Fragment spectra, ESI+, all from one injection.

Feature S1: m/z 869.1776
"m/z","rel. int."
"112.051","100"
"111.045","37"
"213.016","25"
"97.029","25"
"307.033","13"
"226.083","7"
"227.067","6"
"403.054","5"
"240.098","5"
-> Fragments with one fitting formula: 112.051 C4H6N3O+, 111.045 C6H7O2+, 97.029 C5H5O2+. RT 458 s.

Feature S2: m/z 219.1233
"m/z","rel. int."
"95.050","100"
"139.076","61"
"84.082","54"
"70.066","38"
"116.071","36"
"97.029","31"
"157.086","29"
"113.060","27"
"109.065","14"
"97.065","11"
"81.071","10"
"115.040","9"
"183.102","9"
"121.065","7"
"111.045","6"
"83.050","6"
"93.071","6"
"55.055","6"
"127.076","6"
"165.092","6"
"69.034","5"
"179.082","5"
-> Fragments with one fitting formula: 115.040 C5H7O3+, 113.060 C6H9O2+, 97.065 C6H9O+, 84.082 C5H10N+, 83.050 C5H7O+, 81.071 C6H9+, 70.066 C4H8N+, 69.034 C4H5O+, 55.055 C4H7+. Possible markers: 84.082 (lysine or pipecolate immonium), 70.066 (proline immonium). RT 459 s.

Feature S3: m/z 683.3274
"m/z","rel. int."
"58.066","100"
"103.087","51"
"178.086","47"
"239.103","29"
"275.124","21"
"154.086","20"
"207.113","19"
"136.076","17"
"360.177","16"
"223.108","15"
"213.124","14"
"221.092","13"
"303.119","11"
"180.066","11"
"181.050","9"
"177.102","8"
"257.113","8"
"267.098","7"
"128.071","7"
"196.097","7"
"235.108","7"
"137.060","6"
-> Fragments with one fitting formula: 103.087 C4H11N2O+, 58.066 C3H8N+. RT 460 s.

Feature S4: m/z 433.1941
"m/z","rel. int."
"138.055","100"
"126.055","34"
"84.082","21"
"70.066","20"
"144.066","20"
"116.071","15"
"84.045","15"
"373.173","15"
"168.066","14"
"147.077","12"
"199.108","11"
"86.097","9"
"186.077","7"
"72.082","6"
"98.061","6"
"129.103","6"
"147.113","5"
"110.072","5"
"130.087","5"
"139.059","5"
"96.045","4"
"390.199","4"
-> Losses from the precursor: C2H4O2 to 373.173. Fragments with one fitting formula: 147.077 C5H11N2O3+, 144.066 C6H10NO3+, 116.071 C5H10NO2+, 98.061 C5H8NO+, 86.097 C5H12N+, 84.082 C5H10N+, 84.045 C4H6NO+, 72.082 C4H10N+, 70.066 C4H8N+. Possible markers: 84.082 (lysine or pipecolate immonium), 70.066 (proline immonium). RT 461 s.

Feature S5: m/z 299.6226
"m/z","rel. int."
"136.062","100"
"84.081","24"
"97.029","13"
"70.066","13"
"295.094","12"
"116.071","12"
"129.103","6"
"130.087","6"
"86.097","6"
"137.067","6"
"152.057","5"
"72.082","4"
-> Fragments with one fitting formula: 97.029 C5H5O2+, 86.097 C5H12N+, 84.081 C5H10N+, 70.066 C4H8N+. Possible markers: 84.081 (lysine or pipecolate immonium). RT 462 s.

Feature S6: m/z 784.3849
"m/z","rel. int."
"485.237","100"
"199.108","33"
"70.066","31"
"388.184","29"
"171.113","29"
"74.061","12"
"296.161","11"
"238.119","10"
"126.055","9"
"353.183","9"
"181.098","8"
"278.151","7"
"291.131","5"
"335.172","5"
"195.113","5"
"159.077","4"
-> Fragments with one fitting formula: 74.061 C3H8NO+, 70.066 C4H8N+. Possible markers: 70.066 (proline immonium). RT 462 s.

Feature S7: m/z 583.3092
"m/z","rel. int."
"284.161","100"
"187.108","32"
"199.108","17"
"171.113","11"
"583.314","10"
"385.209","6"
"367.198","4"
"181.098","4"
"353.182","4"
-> No annotation. RT 462 s.

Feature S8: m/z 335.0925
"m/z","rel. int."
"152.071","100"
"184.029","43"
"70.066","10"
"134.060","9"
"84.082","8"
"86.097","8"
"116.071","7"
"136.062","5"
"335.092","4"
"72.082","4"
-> Fragments with one fitting formula: 116.071 C5H10NO2+, 86.097 C5H12N+, 84.082 C5H10N+, 70.066 C4H8N+. RT 463 s.

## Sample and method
Species: Mus musculus
Instrument: Q-Exactive
Study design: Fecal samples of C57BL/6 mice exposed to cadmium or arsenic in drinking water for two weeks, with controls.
This injection: time: 2 weeks exposure; material: feces; method: nanoLC Q-Exactive positive DDA; medium: drinking water; strain: C57BL/6
Title: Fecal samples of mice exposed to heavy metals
